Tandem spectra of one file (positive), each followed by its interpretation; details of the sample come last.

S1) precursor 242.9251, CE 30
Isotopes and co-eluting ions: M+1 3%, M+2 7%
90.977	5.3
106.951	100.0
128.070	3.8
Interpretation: Likely inorganic or metal-containing ion. (p = 0.80). Observed at 1.4 min.

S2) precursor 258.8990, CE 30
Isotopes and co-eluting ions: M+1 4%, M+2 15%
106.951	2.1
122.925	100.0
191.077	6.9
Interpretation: Reads as salt cluster ion (C3H3O6Na2K2+). (p = 0.97). Observed at 1.4 min.

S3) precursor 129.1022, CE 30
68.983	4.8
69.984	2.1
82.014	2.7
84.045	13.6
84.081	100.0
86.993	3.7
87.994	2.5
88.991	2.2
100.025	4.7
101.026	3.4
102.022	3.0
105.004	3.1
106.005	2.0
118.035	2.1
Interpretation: The ion is C6H13N2O+. A better scan would help confirm this. (p = 0.98) The spectrum may be mixed. Observed at 1.3 min.
Chance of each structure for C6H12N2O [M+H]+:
- 5-(dimethylamino)pyrrolidin-2-one, CN(C)C1CCC(=O)N1: 7%
- NC1CCCCNC1=O: 5%
- not listed: 88%
Annotated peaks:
- 84.081: C5H10N+ (loss of CH3NO)
- 84.045: C4H6NO+ (loss of C2H7N)

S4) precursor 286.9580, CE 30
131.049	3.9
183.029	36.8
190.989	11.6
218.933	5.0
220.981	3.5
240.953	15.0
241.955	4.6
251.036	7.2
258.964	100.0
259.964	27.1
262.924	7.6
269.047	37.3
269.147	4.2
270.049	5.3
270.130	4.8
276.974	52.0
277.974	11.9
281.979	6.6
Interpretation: Likely inorganic or metal-containing ion. (p = 0.80) The spectrum may be mixed. Observed at 1.3 min.

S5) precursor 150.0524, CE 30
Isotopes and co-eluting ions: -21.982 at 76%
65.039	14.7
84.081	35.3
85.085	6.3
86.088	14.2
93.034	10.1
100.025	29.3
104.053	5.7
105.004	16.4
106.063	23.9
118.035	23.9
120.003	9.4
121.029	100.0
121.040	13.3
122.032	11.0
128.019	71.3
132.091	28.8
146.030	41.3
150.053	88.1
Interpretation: Best ion formula, uncertain: C6H9NNaO2+. This ion alone may not settle the call. Observed at 1.4 min.

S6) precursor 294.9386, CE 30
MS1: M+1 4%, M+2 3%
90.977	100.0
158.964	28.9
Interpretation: Likely inorganic or metal-containing ion. (p = 0.80). Observed at 1.4 min.

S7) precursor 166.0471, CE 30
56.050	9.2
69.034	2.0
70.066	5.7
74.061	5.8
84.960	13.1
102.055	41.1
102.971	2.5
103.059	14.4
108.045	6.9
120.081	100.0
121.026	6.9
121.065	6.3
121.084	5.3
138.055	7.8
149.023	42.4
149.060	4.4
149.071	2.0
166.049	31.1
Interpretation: Low-mass fragments fit 102.055 C4H8NO2+, 74.061 C3H8NO+, 70.066 C4H8N+, 56.050 C3H6N+. The spectrum may be mixed. Observed at 1.3 min.

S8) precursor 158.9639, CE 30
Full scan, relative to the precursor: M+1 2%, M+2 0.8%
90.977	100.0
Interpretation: Reads as salt cluster ion (C2H2O4Na3+). (p = 0.97). Observed at 1.4 min.

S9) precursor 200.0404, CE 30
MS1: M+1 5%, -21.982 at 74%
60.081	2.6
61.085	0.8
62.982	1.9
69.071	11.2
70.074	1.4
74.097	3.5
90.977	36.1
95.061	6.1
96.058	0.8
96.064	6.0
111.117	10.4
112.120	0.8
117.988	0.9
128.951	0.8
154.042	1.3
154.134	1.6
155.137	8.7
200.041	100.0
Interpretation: Unassigned. Observed at 1.4 min.

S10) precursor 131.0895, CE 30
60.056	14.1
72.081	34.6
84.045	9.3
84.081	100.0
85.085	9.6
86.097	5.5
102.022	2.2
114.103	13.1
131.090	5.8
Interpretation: No confident match or formula. The spectrum may be mixed. Observed at 1.3 min.

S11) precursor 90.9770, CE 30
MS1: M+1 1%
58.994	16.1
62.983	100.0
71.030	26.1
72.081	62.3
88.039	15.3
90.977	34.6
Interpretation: Likely inorganic or metal-containing ion. A better scan would help confirm this. (p = 0.78). Observed at 1.4 min.

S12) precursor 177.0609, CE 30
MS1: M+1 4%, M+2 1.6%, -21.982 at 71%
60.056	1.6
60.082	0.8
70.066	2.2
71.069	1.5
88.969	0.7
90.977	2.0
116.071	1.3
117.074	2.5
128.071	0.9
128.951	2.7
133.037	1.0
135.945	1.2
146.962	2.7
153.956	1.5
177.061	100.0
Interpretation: No confident match or formula. Observed at 1.3 min.

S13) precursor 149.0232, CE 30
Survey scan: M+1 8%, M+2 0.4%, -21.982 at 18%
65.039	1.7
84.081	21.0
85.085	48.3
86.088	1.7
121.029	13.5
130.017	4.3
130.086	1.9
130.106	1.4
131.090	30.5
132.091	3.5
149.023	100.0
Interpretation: Neutral losses: CO to 121.029. Observed at 1.3 min.

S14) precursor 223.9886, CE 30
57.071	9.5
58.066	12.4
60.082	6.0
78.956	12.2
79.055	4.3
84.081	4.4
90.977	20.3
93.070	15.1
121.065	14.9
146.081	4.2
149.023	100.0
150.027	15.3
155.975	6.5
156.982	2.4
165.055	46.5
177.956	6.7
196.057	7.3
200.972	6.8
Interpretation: Unknown. The spectrum may be mixed. Observed at 1.3 min.

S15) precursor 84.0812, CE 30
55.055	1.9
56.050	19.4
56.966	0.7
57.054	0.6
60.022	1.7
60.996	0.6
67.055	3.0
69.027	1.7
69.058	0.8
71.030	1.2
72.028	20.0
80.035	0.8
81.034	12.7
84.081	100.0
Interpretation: Neutral losses: C2H4 to 56.050. Low-mass fragments fit 67.055 C5H7+. The spectrum may be mixed. Observed at 1.3 min.

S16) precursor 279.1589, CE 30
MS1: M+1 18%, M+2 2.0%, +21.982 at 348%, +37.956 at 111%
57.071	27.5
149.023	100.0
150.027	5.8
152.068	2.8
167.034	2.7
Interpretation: [M+H]+ of C16H22O4; a weak lead is Dibutyl phthalate, CCCCOC(=O)c1ccccc1C(=O)OCCCC or something close to it. Likely class: Benzene and substituted derivatives. (p = 0.55). Observed at 1.3 min.
Chance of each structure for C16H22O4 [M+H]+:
- Dibutyl phthalate, CCCCOC(=O)c1ccccc1C(=O)OCCCC: 55%
- Diisobutyl phthalate, CC(C)COC(=O)c1ccccc1C(=O)OCC(C)C: 11%
- not listed: 34%
Annotated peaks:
- 149.023: C8H5O3+
- 57.071: C4H9+

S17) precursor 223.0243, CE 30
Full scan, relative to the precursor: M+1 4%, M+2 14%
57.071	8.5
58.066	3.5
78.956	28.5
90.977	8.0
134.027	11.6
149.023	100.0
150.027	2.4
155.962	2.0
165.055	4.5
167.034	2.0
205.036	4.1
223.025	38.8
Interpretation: Best ion formula, uncertain: C10H7O6+. (p = 0.77). Observed at 1.4 min.
Annotated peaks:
- 223.025: C10H7O6+ precursor
- 149.023: C8H5O3+ (loss of C2H2O3)

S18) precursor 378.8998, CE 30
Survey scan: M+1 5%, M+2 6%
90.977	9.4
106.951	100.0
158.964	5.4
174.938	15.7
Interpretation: Likely inorganic or metal-containing ion. (p = 0.80). Observed at 1.3 min.

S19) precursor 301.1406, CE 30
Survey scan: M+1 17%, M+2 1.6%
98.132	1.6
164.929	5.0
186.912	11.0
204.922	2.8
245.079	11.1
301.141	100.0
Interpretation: Best ion formula, uncertain: C16H22NaO4+. Observed at 1.4 min.

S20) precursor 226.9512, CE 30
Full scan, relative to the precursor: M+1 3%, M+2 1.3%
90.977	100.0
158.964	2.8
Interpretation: Reads as salt cluster ion (C3H3O6Na4+). (p = 0.97). Observed at 1.3 min.

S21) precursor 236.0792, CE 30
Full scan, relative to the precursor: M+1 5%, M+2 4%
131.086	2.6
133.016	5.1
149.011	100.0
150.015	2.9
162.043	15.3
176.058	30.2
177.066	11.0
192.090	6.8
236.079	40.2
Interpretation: [M+K]+ of C9H15N3O2; best candidate, uncertain: Hercynine, C[N+](C)(C)C(Cc1cnc[nH]1)C(=O)[O-]. Likely class: Carboxylic acids and derivatives. This ion alone may not settle the call. (p = 0.65). Observed at 1.4 min.
Annotated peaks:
- 236.079: C9H15KN3O2+ precursor
- 192.090: C8H15KN3+ (loss of CO2)
- 176.058: C7H11KN3+ (loss of C2H4O2)
- 162.043: C6H9KN3+ (loss of C3H6O2)
- 149.011: C5H6KN2O+ (loss of C4H9NO)
- 133.016: C5H6KN2+

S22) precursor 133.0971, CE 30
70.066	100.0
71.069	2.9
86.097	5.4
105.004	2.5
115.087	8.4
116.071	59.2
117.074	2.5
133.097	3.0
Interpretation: [M+H]+ of C5H12N2O2, probably Ornithine, NCCCC(N)C(=O)O. Likely class: Carboxylic acids and derivatives. (p = 0.83) The spectrum may be mixed. Observed at 1.3 min.
Chance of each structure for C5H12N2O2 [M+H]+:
- Ornithine, NCCCC(N)C(=O)O: 83%
- not listed: 17%
Annotated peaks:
- 133.097: C5H13N2O2+ precursor
- 116.071: C5H10NO2+ (loss of NH3)
- 115.087: C5H11N2O+ (loss of H2O)
- 70.066: C4H8N+ (loss of CH5NO2)

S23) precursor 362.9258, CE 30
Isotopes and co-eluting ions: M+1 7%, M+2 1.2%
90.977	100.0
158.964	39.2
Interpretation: Reads as salt cluster ion (C5H5O10Na6+). (p = 0.94). Observed at 1.3 min.

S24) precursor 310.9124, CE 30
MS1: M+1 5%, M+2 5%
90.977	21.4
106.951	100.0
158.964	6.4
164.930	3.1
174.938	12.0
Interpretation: Likely inorganic or metal-containing ion. (p = 0.80). Observed at 1.4 min.

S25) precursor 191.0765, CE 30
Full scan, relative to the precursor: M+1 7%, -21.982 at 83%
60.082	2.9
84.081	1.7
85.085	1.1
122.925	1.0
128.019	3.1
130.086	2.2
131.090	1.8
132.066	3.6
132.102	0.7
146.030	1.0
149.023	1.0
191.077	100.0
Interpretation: No confident match or formula. Observed at 1.3 min.

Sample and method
Source: Mus musculus
MS platform: Thermo Q Exactive Orbitrap
Material: kidney
Treatment: sham surgery
Time: day 21 after surgery
Method: positive mode
Strain: C57BL/6
Study: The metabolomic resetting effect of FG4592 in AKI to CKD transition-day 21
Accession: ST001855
